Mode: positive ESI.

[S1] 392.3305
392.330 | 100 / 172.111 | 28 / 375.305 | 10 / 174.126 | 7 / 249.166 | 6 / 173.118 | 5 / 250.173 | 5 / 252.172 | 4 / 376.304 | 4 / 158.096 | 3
Tentative composition C28H42N+. This ion alone may not settle the call. Observed at 7.4 min.

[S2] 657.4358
267.122 | 100 <C14H19O5+> / 323.184 | 96 <C18H27O5+> / 415.174 | 25 <C23H27O7+> / 324.188 | 20 / 219.174 | 19 <C15H23O+> / 163.112 | 19 <C11H15O+> / 527.300 | 18 <C31H43O7+ loss of C8H18O> / 268.126 | 17 / 471.235 | 15 <C27H35O7+ loss of C12H26O> / 416.177 | 9
[M+H]+ of C39H60O8; best candidate, uncertain: CC(C)(C)c1cc(CCC(=O)OCC(CO)(CO)COC(=O)CCc2cc(C(C)(C)C)c(O)c(C(C)(C)C)c2)cc(C(C)(C)C)c1O. Estimated probability 0.65. Observed at 7.5 min.
Possible structures for C39H60O8 [M+H]+ (probability): 0.65 CC(C)(C)c1cc(CCC(=O)OCC(CO)(CO)COC(=O)CCc2cc(C(C)(C)C)c(O)c(C(C)(C)C)c2)cc(C(C)(C)C)c1O; 0.07 CC(C)(C)c1cc(CCC(=O)OCC(C)(COC(=O)CCc2cc(C(C)(C)C)c(O)c(C(C)(C)C)c2)C(O)O)cc(C(C)(C)C)c1O; 0.28 something else

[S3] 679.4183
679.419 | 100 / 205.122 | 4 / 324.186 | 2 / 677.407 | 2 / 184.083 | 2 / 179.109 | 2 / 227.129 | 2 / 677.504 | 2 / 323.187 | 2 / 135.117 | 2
The ion is C39H60NaO8+. This ion alone may not settle the call. Observed at 7.5 min.

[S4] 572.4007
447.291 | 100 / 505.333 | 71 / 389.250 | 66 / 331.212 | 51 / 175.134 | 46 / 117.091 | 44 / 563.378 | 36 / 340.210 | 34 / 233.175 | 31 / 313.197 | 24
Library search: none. No formula scored well. By mass alone: 117.091 C6H13O2+. Observed at 7.5 min.

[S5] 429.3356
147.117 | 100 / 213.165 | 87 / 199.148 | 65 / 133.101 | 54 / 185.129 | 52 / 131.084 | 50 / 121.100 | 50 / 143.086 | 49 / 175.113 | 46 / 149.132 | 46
Ion C28H45O3+, likely [M+H]+ of C28H44O3; structure open. Observed at 7.5 min.

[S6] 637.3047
581.242 | 100 <C29H43O8P2+ loss of C4H8> / 393.086 | 53 <C15H23O8P2+> / 525.180 | 50 <C25H35O8P2+ loss of C8H16> / 337.024 | 49 <C11H15O8P2+> / 582.246 | 32 / 637.304 | 20 <precursor> / 526.183 | 14 / 469.117 | 11 <C21H27O8P2+ loss of C12H24> / 147.116 | 10 <C11H15+> / 394.089 | 10
Tentative composition C33H51O8P2+. Estimated probability 0.58. Observed at 7.6 min.
Possible structures for C33H50O8P2 [M+H]+ (probability): 0.47 CC(C)(C)c1ccc(OP2(=O)OCC3(CO2)COP(=O)(Oc2ccc(C(C)(C)C)cc2C(C)(C)C)OC3)c(C(C)(C)C)c1; 0.53 something else

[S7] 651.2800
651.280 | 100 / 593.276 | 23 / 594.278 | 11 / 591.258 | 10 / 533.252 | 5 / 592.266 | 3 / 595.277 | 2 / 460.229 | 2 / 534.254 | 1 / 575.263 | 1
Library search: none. No formula scored well. Mass differences fit C2H4O2 to 591.258. Observed at 7.6 min.

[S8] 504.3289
504.328 | 100 <precursor> / 444.307 | 48 <C25H43NNaO4+ loss of C2H4O2> / 236.127 | 45 <C13H18NO3+> / 254.137 | 41 / 332.184 | 31 <C17H27NNaO4+ loss of C10H20O2> / 392.203 | 23 <C19H31NNaO6+ loss of C8H16> / 190.123 | 16 <C12H16NO+> / 216.098 | 12 / 208.133 | 10 <C12H18NO2+> / 445.309 | 10
Tentative composition C27H47NNaO6+. Estimated probability 0.61. Observed at 7.6 min.

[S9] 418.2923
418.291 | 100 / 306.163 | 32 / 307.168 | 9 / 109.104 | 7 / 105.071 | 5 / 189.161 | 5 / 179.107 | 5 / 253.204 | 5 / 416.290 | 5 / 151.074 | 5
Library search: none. No formula scored well. Observed at 7.6 min.

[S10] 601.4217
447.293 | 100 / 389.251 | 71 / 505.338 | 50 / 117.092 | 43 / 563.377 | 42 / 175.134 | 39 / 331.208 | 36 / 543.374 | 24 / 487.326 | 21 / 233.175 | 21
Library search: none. No formula scored well. Observed at 7.6 min.

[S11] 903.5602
625.266 | 100 <C35H37N4O7+> / 903.562 | 72 <precursor> / 538.256 | 45 / 565.245 | 39 <C33H33N4O5+> / 537.249 | 32 <C32H33N4O4+> / 626.266 | 30 / 607.258 | 29 <C35H35N4O6+> / 885.551 | 27 <C55H73N4O6+ loss of H2O> / 539.260 | 20 / 504.331 | 18 <C29H46NO6+>
Ion C55H75N4O7+, likely [M+H]+ of C55H74N4O7; structure open. Estimated probability 0.70. Observed at 7.6 min.
Possible structures for C55H74N4O7 [M+H]+ (probability): 0.35 C=Cc1c(C)c2cc3nc(c4c5nc(cc6[nH]c(cc1[nH]2)c(C)c6CC)C(C)=C5C(=O)OC4(O)C(=O)OC)C(CCC(=O)OCC=C(C)CCCC(C)CCCC(C)CCCC(C)C)C3C; 0.65 something else

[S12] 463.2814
463.281 | 100 <precursor> / 355.225 | 40 / 461.328 | 21 / 356.227 | 12 / 159.117 | 8 <C12H15+> / 185.094 | 8 <C11H14NaO+> / 139.087 | 6 / 135.118 | 6 / 133.099 | 6 / 201.165 | 6 <C15H21+>
Tentative composition C28H40NaO4+. This scan alone may not settle the call. Estimated probability 0.73. Observed at 7.8 min.
Possible structures for C28H40O4 [M+Na]+ (probability): 0.24 Jiangxienone, CC(C)C(C)C=CC(C)C1CCC2C(=CC(=O)OC3(C)CCC=CC3=O)C(=O)CCC21C; 0.03 CC(C)C(C)CCC(C)C1C=CC2C(=CC(=O)OC3(C)CCC=CC3=O)C(=O)CCC21C (in silico); 0.03 (14beta,22e)-9,14-dihydroxyergosta-4,7,22-triene-3,6-dione, CC(C)C(C)C=CC(C)C1CCC2(O)C3=CC(=O)C4=CC(=O)CCC4(C)C3(O)CCC12C; 0.70 something else

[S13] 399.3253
135.117 | 100 <C10H15+> / 147.118 | 60 <C11H15+> / 121.101 | 53 <C9H13+> / 107.086 | 48 <C8H11+> / 149.133 | 43 <C11H17+> / 109.101 | 38 <C8H13+> / 177.128 | 36 <C12H17O+> / 133.100 | 36 <C10H13+> / 203.179 | 33 <C15H23+ loss of C12H20O2> / 195.139 | 30 <C12H19O2+>
Tentative composition C27H43O2+. Estimated probability 0.82. Observed at 7.8 min.

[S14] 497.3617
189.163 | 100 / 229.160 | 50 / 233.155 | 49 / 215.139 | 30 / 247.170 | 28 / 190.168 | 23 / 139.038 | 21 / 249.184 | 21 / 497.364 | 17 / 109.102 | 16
The ion is C32H49O4+. This scan alone may not settle the call. Observed at 7.8 min.

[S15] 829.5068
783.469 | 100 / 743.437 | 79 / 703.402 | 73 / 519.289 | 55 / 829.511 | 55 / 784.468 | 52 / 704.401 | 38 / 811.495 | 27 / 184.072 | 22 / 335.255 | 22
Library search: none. No formula scored well. Mass differences fit H2O to 811.495. Observed at 7.8 min.

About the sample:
Source: Atta texana
MS platform: maXis
Extract: dichloromethane-methanol (2:1)
Method: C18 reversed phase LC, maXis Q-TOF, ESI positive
Setting: fungus garden layer A
Material: fungus garden
Project: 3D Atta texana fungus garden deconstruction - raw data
Tags: Atta texana, Fungus-growing Atta texana
